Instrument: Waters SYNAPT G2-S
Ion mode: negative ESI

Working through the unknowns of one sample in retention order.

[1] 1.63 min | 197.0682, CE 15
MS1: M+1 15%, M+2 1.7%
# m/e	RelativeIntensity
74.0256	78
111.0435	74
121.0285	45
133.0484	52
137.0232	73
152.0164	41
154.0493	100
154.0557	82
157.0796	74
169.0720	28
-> Ion C7H9N4O3-, likely [M-H]- of C7H10N4O3; structure open. A better scan would help confirm this.
Candidates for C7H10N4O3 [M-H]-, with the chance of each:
- CN(C=O)c1c(N)[nH]c(=O)n(C)c1=O (5%)
- CNc1[nH]c(=O)[nH]c(=O)c1N(C)C=O (5%)
- 6-Amino-5-(N-methylformylamino)-1-methyluracil, CN(C=O)c1c(N)n(C)c(=O)[nH]c1=O (4%)
- 6-Amino-5-formamido-1,3-dimethyluracil, Cn1c(N)c(NC=O)c(=O)n(C)c1=O (3%)
- something else (83%)
Fragment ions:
- 169.0720 C6H9N4O2-
- 74.0256 C2H4NO2-

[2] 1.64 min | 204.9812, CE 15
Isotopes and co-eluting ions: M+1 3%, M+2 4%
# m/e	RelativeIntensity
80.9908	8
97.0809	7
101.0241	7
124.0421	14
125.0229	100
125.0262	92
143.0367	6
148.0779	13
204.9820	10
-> The ion is C6H5O6S-. A better scan would help confirm this. Much of the strong signal is not assigned to this ion.

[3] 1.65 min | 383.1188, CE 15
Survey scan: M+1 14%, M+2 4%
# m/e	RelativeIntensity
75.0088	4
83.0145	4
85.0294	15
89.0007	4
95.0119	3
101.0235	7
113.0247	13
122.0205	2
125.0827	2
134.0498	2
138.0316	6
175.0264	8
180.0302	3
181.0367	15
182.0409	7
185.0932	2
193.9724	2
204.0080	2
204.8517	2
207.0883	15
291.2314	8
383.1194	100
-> Tentative composition C14H23O12-.
Fragment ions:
- 383.1194 precursor
- 207.0883 C8H15O6-
- 181.0367 C5H9O7-
- 175.0264 C6H7O6-
- 113.0247 C5H5O3-
- 101.0235 C4H5O3-
- 85.0294 C4H5O2-
- 83.0145 C4H3O2-
- 75.0088 C2H3O3-

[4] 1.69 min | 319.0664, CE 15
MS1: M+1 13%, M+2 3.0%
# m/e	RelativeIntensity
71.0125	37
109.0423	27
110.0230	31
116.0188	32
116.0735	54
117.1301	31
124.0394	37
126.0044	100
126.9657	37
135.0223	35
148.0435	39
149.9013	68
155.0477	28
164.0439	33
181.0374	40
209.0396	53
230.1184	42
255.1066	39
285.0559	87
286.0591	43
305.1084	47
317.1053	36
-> Tentative composition C12H15O10-. A better scan would help confirm this. Much of the strong signal is not assigned to this ion.

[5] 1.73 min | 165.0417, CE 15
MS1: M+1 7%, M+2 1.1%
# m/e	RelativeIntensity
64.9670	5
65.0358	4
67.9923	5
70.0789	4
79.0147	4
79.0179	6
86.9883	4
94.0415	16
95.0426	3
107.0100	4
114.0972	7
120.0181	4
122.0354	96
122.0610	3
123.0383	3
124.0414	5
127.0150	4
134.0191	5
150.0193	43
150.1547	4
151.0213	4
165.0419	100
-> Ion C6H5N4O2-, likely [M-H]- of C6H6N4O2; structure open. A better scan would help confirm this.
Candidates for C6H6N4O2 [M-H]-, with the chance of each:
- 3-Methylxanthine, Cn1c(=O)[nH]c(=O)c2[nH]cnc21 (26%)
- 8-methyl-3,5-dihydropurine-2,6-dione, CC1=NC2C(=O)NC(=O)NC2=N1 (15%)
- 6-methyl-7,9-dihydro-1H-purine-2,8-dione, Cc1[nH]c(=O)nc2[nH]c(=O)[nH]c12 (8%)
- 3-methyl-7,9-dihydropurine-6,8-dione, Cn1cnc(=O)c2[nH]c(=O)[nH]c21 (6%)
- something else (45%)
Fragment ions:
- 165.0419 precursor
- 122.0354 C5H4N3O-
- 94.0415 C4H4N3-

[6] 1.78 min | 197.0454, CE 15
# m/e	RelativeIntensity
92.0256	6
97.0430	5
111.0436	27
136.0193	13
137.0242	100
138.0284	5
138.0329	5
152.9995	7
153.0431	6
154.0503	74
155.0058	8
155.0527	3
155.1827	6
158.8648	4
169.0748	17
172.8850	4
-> The ion is C9H9O5-. The spectrum may be mixed.

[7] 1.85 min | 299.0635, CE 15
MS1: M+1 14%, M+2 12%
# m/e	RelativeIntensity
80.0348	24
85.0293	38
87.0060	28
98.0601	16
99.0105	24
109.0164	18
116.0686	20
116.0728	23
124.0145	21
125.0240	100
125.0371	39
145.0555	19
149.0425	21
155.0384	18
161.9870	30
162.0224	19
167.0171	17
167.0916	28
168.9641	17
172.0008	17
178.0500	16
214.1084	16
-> Tentative composition C10H11N4O7-. A better scan would help confirm this.

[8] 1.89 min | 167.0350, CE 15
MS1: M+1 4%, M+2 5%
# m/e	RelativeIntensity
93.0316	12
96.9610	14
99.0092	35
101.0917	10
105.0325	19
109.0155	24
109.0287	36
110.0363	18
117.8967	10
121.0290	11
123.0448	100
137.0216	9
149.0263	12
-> Tentative composition C8H7O4-.
Fragment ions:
- 123.0448 C7H7O2-
- 121.0290 C7H5O2-
- 109.0287 C6H5O2-
- 99.0092 C4H3O3-

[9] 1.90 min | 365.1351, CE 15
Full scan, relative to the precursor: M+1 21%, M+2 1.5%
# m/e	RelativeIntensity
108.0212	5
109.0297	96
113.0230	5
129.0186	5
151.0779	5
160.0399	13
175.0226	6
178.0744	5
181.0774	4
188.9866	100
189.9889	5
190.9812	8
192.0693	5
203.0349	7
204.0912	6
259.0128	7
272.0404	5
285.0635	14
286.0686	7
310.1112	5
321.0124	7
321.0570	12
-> The ion is C17H21N2O7-. A better scan would help confirm this.
Fragment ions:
- 203.0349 C11H7O4-
- 181.0774 C12H9N2-
- 160.0399 C9H6NO2-
- 151.0779 C9H11O2-
- 129.0186 C5H5O4-
- 109.0297 C6H5O2-

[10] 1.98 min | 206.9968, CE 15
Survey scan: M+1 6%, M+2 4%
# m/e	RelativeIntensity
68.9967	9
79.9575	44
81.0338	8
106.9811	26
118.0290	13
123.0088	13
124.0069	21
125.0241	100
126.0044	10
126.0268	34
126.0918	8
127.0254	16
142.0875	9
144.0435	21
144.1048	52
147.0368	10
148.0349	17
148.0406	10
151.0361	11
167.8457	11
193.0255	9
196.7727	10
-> Tentative composition C6H7O6S-.

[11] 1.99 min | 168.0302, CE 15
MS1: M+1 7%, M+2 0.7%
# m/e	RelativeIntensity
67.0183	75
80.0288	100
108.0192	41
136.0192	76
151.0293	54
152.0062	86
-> Ion C7H6NO4-, likely [M-H]- of C7H7NO4; structure open. Much of the strong signal is not assigned to this ion.

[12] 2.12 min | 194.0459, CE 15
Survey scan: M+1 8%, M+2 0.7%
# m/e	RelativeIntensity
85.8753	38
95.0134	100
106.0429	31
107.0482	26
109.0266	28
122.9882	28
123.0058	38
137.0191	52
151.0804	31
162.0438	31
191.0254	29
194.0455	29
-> The ion is C9H8NO4-. A better scan would help confirm this. Much of the strong signal is not assigned to this ion.

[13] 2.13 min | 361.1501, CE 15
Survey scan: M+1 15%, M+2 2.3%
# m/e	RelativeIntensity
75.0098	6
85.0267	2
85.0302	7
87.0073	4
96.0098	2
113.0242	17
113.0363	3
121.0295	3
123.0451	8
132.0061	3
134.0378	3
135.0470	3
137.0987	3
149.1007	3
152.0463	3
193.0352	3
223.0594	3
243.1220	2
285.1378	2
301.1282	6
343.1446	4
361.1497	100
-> Tentative composition C16H25O9-.
Fragment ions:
- 361.1497 precursor
- 301.1282 C14H21O7-
- 243.1220 C12H19O5-
- 193.0352 C6H9O7-
- 137.0987 C9H13O-
- 123.0451 C7H7O2-
- 121.0295 C7H5O2-
- 113.0242 C5H5O3-
- 85.0302 C4H5O2-
- 75.0098 C2H3O3-

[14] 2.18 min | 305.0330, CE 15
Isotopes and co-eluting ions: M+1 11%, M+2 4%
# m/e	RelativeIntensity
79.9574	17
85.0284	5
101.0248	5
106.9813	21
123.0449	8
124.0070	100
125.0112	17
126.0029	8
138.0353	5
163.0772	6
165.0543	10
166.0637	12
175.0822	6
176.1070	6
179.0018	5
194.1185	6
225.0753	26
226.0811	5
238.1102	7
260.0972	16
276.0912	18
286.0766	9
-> The ion is C11H13O8S-. A better scan would help confirm this.

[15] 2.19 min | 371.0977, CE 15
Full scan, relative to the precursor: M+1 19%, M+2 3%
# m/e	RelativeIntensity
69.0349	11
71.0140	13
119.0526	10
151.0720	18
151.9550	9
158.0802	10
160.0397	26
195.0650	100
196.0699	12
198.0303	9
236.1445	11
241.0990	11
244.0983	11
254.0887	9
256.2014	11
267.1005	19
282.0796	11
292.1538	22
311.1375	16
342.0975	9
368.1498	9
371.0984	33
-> Tentative composition C16H19O10-. A better scan would help confirm this. Much of the strong signal is not assigned to this ion.

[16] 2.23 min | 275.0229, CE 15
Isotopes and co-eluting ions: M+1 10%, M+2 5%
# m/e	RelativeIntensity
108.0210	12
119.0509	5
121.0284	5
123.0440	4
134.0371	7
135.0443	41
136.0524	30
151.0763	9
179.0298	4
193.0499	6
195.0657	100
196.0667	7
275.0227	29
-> [M-H]- of C10H12O7S; probably Dihydro-ferulic acid sulfate, COc1cc(CCC(=O)O)ccc1OS(=O)(=O)O or a near isomer. Class: Phenylpropanoic acids.
Candidates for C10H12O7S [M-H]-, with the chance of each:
- Dihydro-ferulic acid sulfate, COc1cc(CCC(=O)O)ccc1OS(=O)(=O)O (24%)
- COc1ccc(CCC(=O)O)cc1OS(=O)(=O)O (9%)
- something else (67%)
Fragment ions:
- 275.0227 precursor
- 195.0657 C10H11O4-
- 193.0499 C10H9O4-
- 151.0763 C9H11O2-
- 135.0443 C8H7O2-
- 123.0440 C7H7O2-
- 121.0284 C7H5O2-
- 119.0509 C8H7O-

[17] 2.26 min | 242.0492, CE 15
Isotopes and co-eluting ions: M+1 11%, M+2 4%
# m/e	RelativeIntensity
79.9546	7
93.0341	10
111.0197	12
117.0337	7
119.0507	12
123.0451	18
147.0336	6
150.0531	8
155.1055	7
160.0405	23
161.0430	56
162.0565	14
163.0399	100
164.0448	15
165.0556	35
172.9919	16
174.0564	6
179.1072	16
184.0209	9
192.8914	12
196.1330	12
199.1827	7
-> Tentative composition C10H12NO4S-.
Fragment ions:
- 174.0564 C10H8NO2-
- 172.9919 C6H5O4S-
- 165.0556 C9H9O3-
- 163.0399 C9H7O3-
- 162.0565 C9H8NO2-
- 160.0405 C9H6NO2-
- 123.0451 C7H7O2-
- 119.0507 C8H7O-
- 117.0337 C8H5O-
- 93.0341 C6H5O-

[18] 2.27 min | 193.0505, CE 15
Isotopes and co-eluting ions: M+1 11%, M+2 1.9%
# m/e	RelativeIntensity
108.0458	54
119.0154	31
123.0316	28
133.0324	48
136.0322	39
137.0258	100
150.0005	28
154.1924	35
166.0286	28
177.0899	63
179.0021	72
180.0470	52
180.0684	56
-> Tentative composition C10H9O4-. Much of the strong signal is not assigned to this ion.

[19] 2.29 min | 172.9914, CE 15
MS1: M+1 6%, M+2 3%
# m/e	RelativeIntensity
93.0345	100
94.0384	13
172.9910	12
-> Ion C6H5O4S-, likely [M-H]- of C6H6O4S; structure open. A better scan would help confirm this.
Candidates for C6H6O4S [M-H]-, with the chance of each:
- O-phenolsulfonic acid, O=S(=O)(O)c1ccccc1O (30%)
- Phenylsulfate, O=S(=O)(O)Oc1ccccc1 (13%)
- (3-hydroxyphenyl) hydrogen sulfite, O=S(O)Oc1cccc(O)c1 (5%)
- something else (52%)
Fragment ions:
- 172.9910 precursor
- 93.0345 C6H5O-

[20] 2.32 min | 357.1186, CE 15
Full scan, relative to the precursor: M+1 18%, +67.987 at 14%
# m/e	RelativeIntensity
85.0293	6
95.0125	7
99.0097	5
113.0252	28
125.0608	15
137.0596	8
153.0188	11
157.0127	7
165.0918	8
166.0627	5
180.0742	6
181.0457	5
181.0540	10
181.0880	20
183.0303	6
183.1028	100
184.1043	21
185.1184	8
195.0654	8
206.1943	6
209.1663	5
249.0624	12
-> Tentative composition C16H21O9-.
Fragment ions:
- 249.0624 C9H13O8-
- 195.0654 C10H11O4-
- 185.1184 C10H17O3-
- 183.1028 C10H15O3-
- 183.0303 C8H7O5-
- 181.0880 C10H13O3-
- 165.0918 C10H13O2-
- 153.0188 C7H5O4-
- 137.0596 C8H9O2-
- 125.0608 C7H9O2-
- 113.0252 C5H5O3-
- 99.0097 C4H3O3-
- 85.0293 C4H5O2-

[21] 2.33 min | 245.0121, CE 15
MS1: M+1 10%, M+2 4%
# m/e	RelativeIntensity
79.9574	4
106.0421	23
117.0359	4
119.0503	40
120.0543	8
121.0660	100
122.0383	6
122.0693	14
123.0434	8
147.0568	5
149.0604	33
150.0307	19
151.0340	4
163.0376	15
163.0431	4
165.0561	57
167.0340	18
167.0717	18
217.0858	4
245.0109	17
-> Likely 3-(3-Hydroxyphenyl)propionic acid sulfate, O=C(O)CCc1cccc(OS(=O)(=O)O)c1 (C9H10O6S, [M-H]-).
Candidates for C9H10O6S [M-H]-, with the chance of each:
- 3-(3-Hydroxyphenyl)propionic acid sulfate, O=C(O)CCc1cccc(OS(=O)(=O)O)c1 (75%)
- something else (25%)
Fragment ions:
- 245.0109 precursor
- 167.0340 C8H7O4-
- 165.0561 C9H9O3- (*Oc1cccc(CCC(=O)O)c1)
- 149.0604 C9H9O2- (*c1cccc(CCC(=O)O)c1)
- 121.0660 C8H9O-
- 119.0503 C8H7O-
- 117.0359 C8H5O-

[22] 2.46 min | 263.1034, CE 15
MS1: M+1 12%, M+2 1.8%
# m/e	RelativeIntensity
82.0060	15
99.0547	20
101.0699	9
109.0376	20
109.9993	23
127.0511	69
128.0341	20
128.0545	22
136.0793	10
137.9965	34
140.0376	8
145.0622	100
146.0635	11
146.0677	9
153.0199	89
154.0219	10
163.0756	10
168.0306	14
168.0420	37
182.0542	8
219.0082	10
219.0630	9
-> [M-H]- of C13H16N2O4; probably Phenylacetylglutamine, NC(=O)CCC(NC(=O)Cc1ccccc1)C(=O)O or a near isomer.
Candidates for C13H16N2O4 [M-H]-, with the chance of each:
- Phenylacetylglutamine, NC(=O)CCC(NC(=O)Cc1ccccc1)C(=O)O (41%)
- something else (59%)
Fragment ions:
- 168.0306 C7H6NO4-
- 163.0756 C10H11O2-
- 153.0199 C7H5O4-
- 145.0622 C5H9N2O3-
- 128.0341 C5H6NO3-
- 127.0511 C5H7N2O2-
